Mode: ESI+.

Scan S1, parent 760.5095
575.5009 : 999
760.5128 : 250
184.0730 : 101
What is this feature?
Probably PS 34:2, C40H74NO10P, as [M+H]+. Confidence 0.87. Elutes at 5.2 min.
Peak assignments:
  184.0730 = C5H15NO4P+
  575.5009 = C37H67O4+ loss of C3H8NO6P
  760.5128 = C40H75NO10P+ (precursor)

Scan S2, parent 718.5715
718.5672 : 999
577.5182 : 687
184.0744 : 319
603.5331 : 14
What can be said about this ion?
Candidate ion formulas, none certain: C40H81NO7P+ (score 0.72, explains 94%); C42H76N3O6+ (score 0.11, explains 94%). If right, neutral C40H80NO7P, [M+H]+. If C40H81NO7P+: fragment formulas: 577.5182 C37H69O4+, 184.0744 C5H15NO4P+. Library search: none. Elutes at 7.1 min.

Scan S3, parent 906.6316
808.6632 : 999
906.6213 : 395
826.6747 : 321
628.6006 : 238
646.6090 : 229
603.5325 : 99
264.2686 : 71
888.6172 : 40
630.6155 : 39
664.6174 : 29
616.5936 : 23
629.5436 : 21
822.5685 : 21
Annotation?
Ion formula C48H92NO12S+; adduct and structure open. Elutes at 6.6 min.

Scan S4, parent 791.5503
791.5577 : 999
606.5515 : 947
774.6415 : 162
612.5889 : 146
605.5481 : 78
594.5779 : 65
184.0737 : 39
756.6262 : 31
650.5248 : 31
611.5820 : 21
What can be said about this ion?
Tentative composition C44H81NaO8P+. Another ion of the same compound would help confirm this. Confidence 0.66. Elutes at 7.1 min.
Peak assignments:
  612.5889 = C42H76O2+•
  791.5577 = C44H81NaO8P+ (precursor)

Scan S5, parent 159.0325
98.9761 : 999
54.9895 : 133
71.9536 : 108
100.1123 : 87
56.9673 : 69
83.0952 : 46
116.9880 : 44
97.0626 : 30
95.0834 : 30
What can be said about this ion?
Likely inorganic or metal-containing ion. Confidence 0.80. Elutes at 4.5 min.

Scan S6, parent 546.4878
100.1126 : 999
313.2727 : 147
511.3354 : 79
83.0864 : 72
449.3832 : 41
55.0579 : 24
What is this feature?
Candidate ion formulas, none certain: C35H64NO3+ (score 0.74, explains 59%). If right, neutral C35H63NO3, [M+H]+. If C35H64NO3+: assigned ions: 313.2727 C19H37O3+, 100.1126 C6H14N+, 83.0864 C6H11+. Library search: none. Elutes at 5.6 min.

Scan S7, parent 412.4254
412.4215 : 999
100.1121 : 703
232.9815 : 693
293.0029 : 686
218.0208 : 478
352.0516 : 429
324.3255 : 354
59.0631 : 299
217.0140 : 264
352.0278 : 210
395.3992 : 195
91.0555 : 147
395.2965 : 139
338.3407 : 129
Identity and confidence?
Mass differences fit NH3 to 395.3992. Small ions: 100.1121 C6H14N+. No confident formula. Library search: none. Elutes at 5.1 min.

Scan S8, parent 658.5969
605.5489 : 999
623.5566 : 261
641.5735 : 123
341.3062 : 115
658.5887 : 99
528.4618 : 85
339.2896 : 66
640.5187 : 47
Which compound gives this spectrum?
Tentative composition C39H80NO6+. Elutes at 7.2 min.
Peak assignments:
  339.2896 = C21H39O3+
  341.3062 = C21H41O3+
  528.4618 = C31H62NO5+ loss of C8H18O
  605.5489 = C39H73O4+ loss of 2 H2O + NH3
  641.5735 = C39H77O6+ loss of NH3

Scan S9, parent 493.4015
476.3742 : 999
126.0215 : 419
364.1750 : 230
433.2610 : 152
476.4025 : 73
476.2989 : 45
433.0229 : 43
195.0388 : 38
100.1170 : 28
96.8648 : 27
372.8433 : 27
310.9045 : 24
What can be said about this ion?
Tentative composition C26H57N2O4S+. Another ion of the same compound would help confirm this. Elutes at 4.3 min.

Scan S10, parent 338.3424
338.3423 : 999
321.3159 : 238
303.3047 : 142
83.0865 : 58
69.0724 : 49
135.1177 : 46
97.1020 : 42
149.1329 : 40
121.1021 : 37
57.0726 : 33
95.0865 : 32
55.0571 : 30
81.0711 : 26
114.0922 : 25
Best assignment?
Tentatively the lipid FA 22:1 amide (C22H43NO, [M+H]+). Confidence 0.51. Elutes at 4.5 min.
Peak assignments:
  83.0865 = C6H11+
  95.0865 = C7H11+
  97.1020 = C7H13+
  114.0922 = C6H12NO+
  121.1021 = C9H13+
  135.1177 = C10H15+
  149.1329 = C11H17+ loss of C11H27NO
  303.3047 = C22H39+ loss of H2O + NH3
  321.3159 = C22H41O+ loss of NH3
  338.3423 = C22H44NO+ (precursor)

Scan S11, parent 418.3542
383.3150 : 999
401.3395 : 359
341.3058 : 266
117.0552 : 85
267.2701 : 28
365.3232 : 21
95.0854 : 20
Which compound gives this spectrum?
Ion C23H48NO5+, likely [M+NH4]+ of C23H44O5; structure open. Likely class: Glycerolipids. Confidence 0.95. Elutes at 4.2 min.
Peak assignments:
  117.0552 = C5H9O3+
  341.3058 = C21H41O3+ loss of C2H7NO2
  383.3150 = C23H43O4+ loss of H2O + NH3

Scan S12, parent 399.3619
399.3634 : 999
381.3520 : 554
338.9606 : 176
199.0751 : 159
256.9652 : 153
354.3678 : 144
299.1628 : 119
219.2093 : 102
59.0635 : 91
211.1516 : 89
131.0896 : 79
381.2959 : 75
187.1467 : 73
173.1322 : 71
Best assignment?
Tentative composition C28H47O+. Elutes at 5.1 min.

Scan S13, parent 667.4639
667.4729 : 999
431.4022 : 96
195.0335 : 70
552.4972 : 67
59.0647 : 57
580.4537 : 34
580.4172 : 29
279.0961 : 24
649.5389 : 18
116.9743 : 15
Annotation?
Tentative composition C40H63N2O6+. Another ion of the same compound would help confirm this. Elutes at 4.3 min.

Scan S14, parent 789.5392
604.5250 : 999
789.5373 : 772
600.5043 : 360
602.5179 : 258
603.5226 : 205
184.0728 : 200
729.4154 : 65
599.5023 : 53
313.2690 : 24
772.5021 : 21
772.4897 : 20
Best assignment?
Probably PS 35:3, C41H74NO10P, as [M+NH4]+. Confidence 0.82. Elutes at 5.4 min.
Peak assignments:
  184.0728 = C5H15NO4P+
  602.5179 = C38H68NO4+ loss of C3H10NO6P
  789.5373 = C41H78N2O10P+ (precursor)

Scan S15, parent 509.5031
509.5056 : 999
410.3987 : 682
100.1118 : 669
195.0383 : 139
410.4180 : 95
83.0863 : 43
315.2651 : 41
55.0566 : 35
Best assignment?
Candidate ion formulas, none certain: C32H65N2O2+ (score 0.55, explains 63%). If right, neutral C32H64N2O2, [M+H]+. If C32H65N2O2+: fragments: 410.3987 C26H52NO2+, 100.1118 C6H14N+, 83.0863 C6H11+. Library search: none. Elutes at 5.3 min.

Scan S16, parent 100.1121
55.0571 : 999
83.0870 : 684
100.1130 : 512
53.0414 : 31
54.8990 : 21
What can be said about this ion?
Ion formula C6H14N+; adduct and structure open. Elutes at 5.3 min.

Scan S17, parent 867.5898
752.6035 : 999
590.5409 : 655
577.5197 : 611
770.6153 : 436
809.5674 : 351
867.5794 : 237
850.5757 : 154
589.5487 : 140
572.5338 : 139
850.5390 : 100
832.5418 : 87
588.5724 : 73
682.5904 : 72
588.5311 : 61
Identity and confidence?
Tentative composition C44H87N2O12S+. Another ion of the same compound would help confirm this. Confidence 0.67. Elutes at 5.7 min.
Peak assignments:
  577.5197 = C37H69O4+
  588.5724 = C39H74NO2+
  770.6153 = C44H84NO9+ loss of H3NO3S
  850.5757 = C44H84NO12S+ loss of NH3

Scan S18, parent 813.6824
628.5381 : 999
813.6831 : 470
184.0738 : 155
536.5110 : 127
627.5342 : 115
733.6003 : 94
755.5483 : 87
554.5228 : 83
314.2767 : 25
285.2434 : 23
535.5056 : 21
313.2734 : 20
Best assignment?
Tentative composition C47H94N2O6P+. Elutes at 5.6 min.

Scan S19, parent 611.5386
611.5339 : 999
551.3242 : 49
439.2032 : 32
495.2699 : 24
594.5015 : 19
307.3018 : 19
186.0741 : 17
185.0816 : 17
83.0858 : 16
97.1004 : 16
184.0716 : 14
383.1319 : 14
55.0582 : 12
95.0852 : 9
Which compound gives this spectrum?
Small ions: 97.1004 C7H13+, 95.0852 C7H11+, 83.0858 C6H11+. No confident formula. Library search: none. Elutes at 5.7 min.

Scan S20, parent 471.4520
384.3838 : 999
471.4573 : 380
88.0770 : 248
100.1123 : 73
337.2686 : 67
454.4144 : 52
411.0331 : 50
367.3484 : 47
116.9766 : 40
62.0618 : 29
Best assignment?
Small ions: 100.1123 C6H14N+. Candidate ion formulas, none certain: C28H59N2O3+ (score 0.13, explains 49%). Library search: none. Elutes at 5.3 min.

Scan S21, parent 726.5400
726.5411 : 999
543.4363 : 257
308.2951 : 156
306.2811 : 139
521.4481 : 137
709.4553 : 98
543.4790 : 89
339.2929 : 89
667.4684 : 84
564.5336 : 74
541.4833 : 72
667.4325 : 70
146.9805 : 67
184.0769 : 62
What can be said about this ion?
Tentative composition C41H77NO7P+. Confidence 0.61. Elutes at 5.5 min.
Peak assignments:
  184.0769 = C12H10NO+
  306.2811 = C20H36NO+
  308.2951 = C20H38NO+
  339.2929 = C24H37N+•
  543.4790 = C36H63O3+ loss of C5H14NO4P
  564.5336 = C36H70NO3+ loss of C5H7O4P
  667.4684 = C38H68O7P+ loss of C3H9N
  726.5411 = C41H77NO7P+ (precursor)

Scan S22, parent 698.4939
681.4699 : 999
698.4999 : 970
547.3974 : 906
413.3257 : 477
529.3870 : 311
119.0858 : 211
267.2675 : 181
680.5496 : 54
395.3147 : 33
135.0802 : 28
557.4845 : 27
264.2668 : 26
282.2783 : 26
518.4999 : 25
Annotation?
Tentative composition C42H68NO7+. Confidence 0.64. Elutes at 5.9 min.
Peak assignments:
  119.0858 = C9H11+
  267.2675 = C18H35O+
  413.3257 = C24H45O5+
  529.3870 = C33H53O5+ loss of C9H15NO2
  547.3974 = C33H55O6+ loss of C9H13NO
  681.4699 = C42H65O7+ loss of NH3
  698.4999 = C42H68NO7+ (precursor)
Structure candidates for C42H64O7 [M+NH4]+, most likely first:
  CCCCCCCCCCCCCCCCCC(=O)OCC(O)C1OC(c2ccc(C)c(C)c2)OC2COC(c3ccc(C)c(C)c3)OC21, p=0.23
  not listed, p=0.77

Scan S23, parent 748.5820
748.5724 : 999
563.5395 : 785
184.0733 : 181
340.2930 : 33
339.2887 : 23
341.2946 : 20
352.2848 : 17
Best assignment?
Candidate ion formulas, none certain: C41H83NO8P+ (score 0.79, explains 88%). If right, neutral C41H82NO8P, [M+H]+. If C41H83NO8P+: peaks explained: 563.5395 C37H71O3+, 184.0733 C5H15NO4P+. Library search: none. Elutes at 6.1 min.

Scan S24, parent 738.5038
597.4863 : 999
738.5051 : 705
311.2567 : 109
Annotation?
Ion formula C41H73NO8P+; adduct and structure open. Elutes at 6.0 min.

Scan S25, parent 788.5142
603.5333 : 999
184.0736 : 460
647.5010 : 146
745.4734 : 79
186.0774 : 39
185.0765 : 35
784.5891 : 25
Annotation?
Tentative composition C43H76NNaO8P+. Confidence 0.66. Elutes at 6.6 min.
Peak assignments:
  647.5010 = C41H68NaO4+ loss of C2H8NO4P

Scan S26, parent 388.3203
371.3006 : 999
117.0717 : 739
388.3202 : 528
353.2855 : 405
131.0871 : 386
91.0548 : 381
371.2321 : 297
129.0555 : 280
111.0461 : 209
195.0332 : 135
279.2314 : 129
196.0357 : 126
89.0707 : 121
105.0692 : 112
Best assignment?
Tentative composition C25H42NO2+. Much of the strong signal is not assigned to this ion. Elutes at 5.3 min.

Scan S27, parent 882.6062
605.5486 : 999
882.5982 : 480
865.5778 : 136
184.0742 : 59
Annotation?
Ion C45H89NO13P+, likely [M+NH4]+ of C45H85O13P; structure open. Likely class: Glycerophospholipids. A better scan would help confirm this. Confidence 0.86. Elutes at 6.3 min.
Peak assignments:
  184.0742 = C5H15NO4P+
  605.5486 = C39H73O4+
  865.5778 = C45H86O13P+ loss of NH3
  882.5982 = C45H89NO13P+ (precursor)

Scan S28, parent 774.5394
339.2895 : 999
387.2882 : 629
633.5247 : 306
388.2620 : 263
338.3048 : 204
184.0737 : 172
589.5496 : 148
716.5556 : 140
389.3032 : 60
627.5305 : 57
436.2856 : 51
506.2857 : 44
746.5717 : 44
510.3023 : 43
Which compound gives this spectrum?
Ion formula C45H77NO7P+; adduct and structure open. Likely class: Glycerophospholipids. A better scan would help confirm this. Confidence 0.93. Elutes at 6.6 min.
Peak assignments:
  184.0737 = C5H15NO4P+
  338.3048 = C21H40NO2+
  339.2895 = C21H39O3+
  387.2882 = C25H39O3+
  633.5247 = C43H69O3+ loss of C2H8NO4P

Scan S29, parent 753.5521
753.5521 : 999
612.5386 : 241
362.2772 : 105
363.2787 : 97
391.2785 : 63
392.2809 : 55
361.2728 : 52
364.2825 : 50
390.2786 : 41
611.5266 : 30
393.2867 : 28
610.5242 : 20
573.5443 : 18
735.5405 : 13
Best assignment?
Mass differences fit C2H8NO4P to 612.5386. Candidate ion formulas, none certain: C42H78N2O7P+ (score 0.40, explains 98%). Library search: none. Elutes at 6.9 min.

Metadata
Sample origin: Mus musculus
Study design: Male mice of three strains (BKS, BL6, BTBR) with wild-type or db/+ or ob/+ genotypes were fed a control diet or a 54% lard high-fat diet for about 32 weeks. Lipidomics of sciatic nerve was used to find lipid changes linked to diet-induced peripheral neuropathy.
This injection: strain: BKS (C57BLKS/J); genotype: db/+ heterozygote; treatment: control diet; method: QTOF positive mode; time: 36 weeks of age; material: sciatic nerve
Dataset: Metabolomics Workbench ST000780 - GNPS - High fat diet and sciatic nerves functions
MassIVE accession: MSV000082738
